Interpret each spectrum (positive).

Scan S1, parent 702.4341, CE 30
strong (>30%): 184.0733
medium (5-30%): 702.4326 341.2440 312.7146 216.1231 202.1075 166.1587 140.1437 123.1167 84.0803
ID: Tentative composition C36H65NO10P+. Estimated probability 0.55. The spectrum may be mixed. Retention 3.2 min.
Assigned peaks: 702.4326: C36H65NO10P+ (precursor); 341.2440: C16H38O5P+; 216.1231: C10H18NO4+; 202.1075: C9H16NO4+; 184.0733: C5H15NO4P+; 166.1587: C11H20N+; 140.1437: C9H18N+; 123.1167: C9H15+; 84.0803: C5H10N+

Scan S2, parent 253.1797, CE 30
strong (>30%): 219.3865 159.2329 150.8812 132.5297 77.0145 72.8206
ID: The ion is C15H25O3+. A better scan would help confirm this. Some main peaks are unassigned, so the spectrum may be mixed. The spectrum may be mixed. Retention 3.2 min.

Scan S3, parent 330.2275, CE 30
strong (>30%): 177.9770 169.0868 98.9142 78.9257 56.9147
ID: Tentative composition C17H32NO5+. A better scan would help confirm this. Some main peaks are unassigned, so the spectrum may be mixed. The spectrum may be mixed. Retention 3.2 min.

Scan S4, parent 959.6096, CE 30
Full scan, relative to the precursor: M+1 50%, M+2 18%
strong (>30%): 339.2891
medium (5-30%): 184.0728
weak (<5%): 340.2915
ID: Tentative composition C46H93N2O14P2+. Likely class: Glycerophospholipids. Estimated probability 0.84. Retention 3.2 min.
Assigned peaks: 339.2891: C21H39O3+; 184.0728: C5H15NO4P+

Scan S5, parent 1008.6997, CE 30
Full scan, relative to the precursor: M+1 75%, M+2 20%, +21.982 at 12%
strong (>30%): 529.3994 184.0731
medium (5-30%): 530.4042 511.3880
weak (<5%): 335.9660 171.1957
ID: Tentative composition C48H104N3O14P2+. This ion alone may not settle the call. Some main peaks are unassigned, so the spectrum may be mixed. Retention 3.2 min.

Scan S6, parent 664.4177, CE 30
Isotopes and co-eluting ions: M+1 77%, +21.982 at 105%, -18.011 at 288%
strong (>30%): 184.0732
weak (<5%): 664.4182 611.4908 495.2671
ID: Candidate ion formulas, none certain: C33H63NO10P+ 0.57. If right, neutral C33H62NO10P, [M+H]+. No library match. Retention 3.2 min.

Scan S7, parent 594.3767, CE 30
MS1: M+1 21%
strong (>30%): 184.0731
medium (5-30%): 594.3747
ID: Tentatively the lipid PC 21:1;O (C29H56NO9P, [M+H]+). Estimated probability 0.52. Retention 3.2 min.
Assigned peaks: 594.3747: C29H57NO9P+ (precursor); 184.0731: C5H15NO4P+

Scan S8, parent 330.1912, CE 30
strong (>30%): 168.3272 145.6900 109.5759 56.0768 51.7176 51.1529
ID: Tentative composition C16H28NO6+. A better scan would help confirm this. Some main peaks are unassigned, so the spectrum may be mixed. The spectrum may be mixed. Retention 3.2 min.

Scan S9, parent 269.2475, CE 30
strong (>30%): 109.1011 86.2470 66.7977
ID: The ion is C17H33O2+. A better scan would help confirm this. Some main peaks are unassigned, so the spectrum may be mixed. The spectrum may be mixed. Retention 3.2 min.

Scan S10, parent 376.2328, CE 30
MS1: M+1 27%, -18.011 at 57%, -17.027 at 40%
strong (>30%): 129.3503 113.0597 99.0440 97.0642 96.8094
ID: The ion is C18H34NO7+. Estimated probability 0.93. Retention 3.2 min.
Assigned peaks: 113.0597: C6H9O2+; 99.0440: C5H7O2+; 97.0642: C6H9O+

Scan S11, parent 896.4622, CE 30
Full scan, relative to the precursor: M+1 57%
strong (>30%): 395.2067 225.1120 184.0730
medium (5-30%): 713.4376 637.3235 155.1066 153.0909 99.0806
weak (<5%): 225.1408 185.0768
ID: Fragments with one fitting formula: 155.1066 C9H15O2+, 153.0909 C9H13O2+, 99.0806 C6H11O+. No formula scored well. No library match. Retention 3.2 min.

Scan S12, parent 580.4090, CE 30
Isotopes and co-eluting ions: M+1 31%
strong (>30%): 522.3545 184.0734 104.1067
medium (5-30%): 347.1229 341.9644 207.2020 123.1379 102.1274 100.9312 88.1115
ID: Tentative composition C28H59N3O7P+. Estimated probability 0.74. Retention 3.2 min.
Assigned peaks: 522.3545: C26H53NO7P+ (loss of C2H6N2); 184.0734: C5H15NO4P+; 104.1067: C5H14NO+; 102.1274: C6H16N+; 88.1115: C5H14N+

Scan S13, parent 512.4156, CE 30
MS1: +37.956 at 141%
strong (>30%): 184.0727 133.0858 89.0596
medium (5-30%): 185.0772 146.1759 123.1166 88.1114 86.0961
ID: Fragments with one fitting formula: 133.0858 C6H13O3+, 123.1166 C9H15+, 89.0596 C4H9O2+, 86.0961 C5H12N+. No formula scored well. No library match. Retention 3.3 min.

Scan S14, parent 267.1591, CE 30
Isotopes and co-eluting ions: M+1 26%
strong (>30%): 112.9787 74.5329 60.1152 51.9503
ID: Tentative composition C15H23O4+. A better scan would help confirm this. Some main peaks are unassigned, so the spectrum may be mixed. Retention 3.3 min.

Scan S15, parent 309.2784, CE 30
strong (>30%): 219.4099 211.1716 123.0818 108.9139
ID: Tentative composition C20H37O2+. Some main peaks are unassigned, so the spectrum may be mixed. The spectrum may be mixed. Retention 3.3 min.

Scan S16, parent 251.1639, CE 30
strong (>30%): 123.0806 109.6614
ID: The ion is C15H23O3+. A better scan would help confirm this. Estimated probability 0.95. Retention 3.3 min.
Assigned peaks: 123.0806: C8H11O+ (loss of C7H12O2)

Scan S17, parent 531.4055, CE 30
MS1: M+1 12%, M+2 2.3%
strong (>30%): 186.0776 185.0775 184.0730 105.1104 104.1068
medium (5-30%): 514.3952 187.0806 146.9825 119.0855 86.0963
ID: Fragments with one fitting formula: 119.0855 C9H11+, 104.1068 C5H14NO+, 86.0963 C5H12N+. No formula scored well. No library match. Retention 3.3 min.

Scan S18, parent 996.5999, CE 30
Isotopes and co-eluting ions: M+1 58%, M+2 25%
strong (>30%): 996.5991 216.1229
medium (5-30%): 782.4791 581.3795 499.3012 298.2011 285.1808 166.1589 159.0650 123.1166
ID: Fragments with one fitting formula: 166.1589 C11H20N+, 159.0650 C7H11O4+, 123.1166 C9H15+. No formula scored well. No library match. Retention 3.3 min.

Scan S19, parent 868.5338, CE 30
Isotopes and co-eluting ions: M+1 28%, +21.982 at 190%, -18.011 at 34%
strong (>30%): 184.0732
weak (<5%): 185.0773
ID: Tentative composition C46H79NO12P+. Estimated probability 0.69. Retention 3.3 min.
Assigned peaks: 184.0732: C5H15NO4P+

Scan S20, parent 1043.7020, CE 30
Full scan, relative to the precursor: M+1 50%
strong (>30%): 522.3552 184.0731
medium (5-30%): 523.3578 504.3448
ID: The ion is C52H105N2O14P2+. Likely class: Glycerophospholipids. Estimated probability 0.90. Retention 3.3 min.
Assigned peaks: 184.0731: C5H15NO4P+

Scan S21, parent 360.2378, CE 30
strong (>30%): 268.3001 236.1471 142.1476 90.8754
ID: Tentative composition C18H34NO6+. A better scan would help confirm this. The spectrum may be mixed. Retention 3.3 min.

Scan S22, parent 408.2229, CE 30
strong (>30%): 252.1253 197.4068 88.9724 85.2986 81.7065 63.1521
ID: Tentative composition C18H34NO9+. This ion alone may not settle the call. Some main peaks are unassigned, so the spectrum may be mixed. The spectrum may be mixed. Retention 3.3 min.

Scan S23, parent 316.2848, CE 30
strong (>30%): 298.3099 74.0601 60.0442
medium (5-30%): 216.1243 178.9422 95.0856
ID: Tentative composition C18H38NO3+. The spectrum may be mixed. Retention 3.3 min.

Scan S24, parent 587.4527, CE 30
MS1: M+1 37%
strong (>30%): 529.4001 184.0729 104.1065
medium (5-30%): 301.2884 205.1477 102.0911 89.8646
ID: Fragments with one fitting formula: 104.1065 C5H14NO+, 102.0911 C5H12NO+. No formula scored well. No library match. Retention 3.3 min.

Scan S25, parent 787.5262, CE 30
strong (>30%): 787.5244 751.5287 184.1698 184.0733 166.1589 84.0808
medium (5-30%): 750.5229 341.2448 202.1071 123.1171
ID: Fragments with one fitting formula: 166.1589 C11H20N+, 84.0808 C5H10N+. No formula scored well. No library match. The spectrum may be mixed. Retention 3.3 min.

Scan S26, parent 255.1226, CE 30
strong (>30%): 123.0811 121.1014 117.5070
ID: Tentative composition C13H19O5+. A better scan would help confirm this. Estimated probability 0.83. The spectrum may be mixed. Retention 3.3 min.
Assigned peaks: 123.0811: C8H11O+ (loss of C5H8O4); 121.1014: C9H13+ (loss of C4H6O5)

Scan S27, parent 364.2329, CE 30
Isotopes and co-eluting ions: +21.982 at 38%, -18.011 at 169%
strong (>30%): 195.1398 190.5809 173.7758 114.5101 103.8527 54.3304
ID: Tentative composition C17H34NO7+. This ion alone may not settle the call. Some main peaks are unassigned, so the spectrum may be mixed. Retention 3.3 min.

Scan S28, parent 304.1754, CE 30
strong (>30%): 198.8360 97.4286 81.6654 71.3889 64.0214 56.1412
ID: Tentative composition C14H26NO6+. A better scan would help confirm this. Some main peaks are unassigned, so the spectrum may be mixed. Retention 3.3 min.

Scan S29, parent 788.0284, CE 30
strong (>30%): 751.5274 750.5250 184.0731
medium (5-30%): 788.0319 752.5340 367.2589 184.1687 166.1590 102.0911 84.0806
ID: Fragments with one fitting formula: 166.1590 C11H20N+, 102.0911 C5H12NO+, 84.0806 C5H10N+. No formula scored well. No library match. The spectrum may be mixed. Retention 3.3 min.

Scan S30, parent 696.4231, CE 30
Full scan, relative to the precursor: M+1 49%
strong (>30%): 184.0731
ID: Tentative composition C37H63NO9P+. This ion alone may not settle the call. Estimated probability 0.70. Retention 3.3 min.
Assigned peaks: 184.0731: C5H15NO4P+

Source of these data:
Organism: Caenorhabditis elegans
Instrument: Thermo Orbitrap ID-X Tribrid
Time: day 1 adult
Material: whole worms (day 1 adults)
Method: positive mode lipidomics, C18
Medium: NGM plates with OP50, 51 mM NaCl
Genotype: wild type
Sample: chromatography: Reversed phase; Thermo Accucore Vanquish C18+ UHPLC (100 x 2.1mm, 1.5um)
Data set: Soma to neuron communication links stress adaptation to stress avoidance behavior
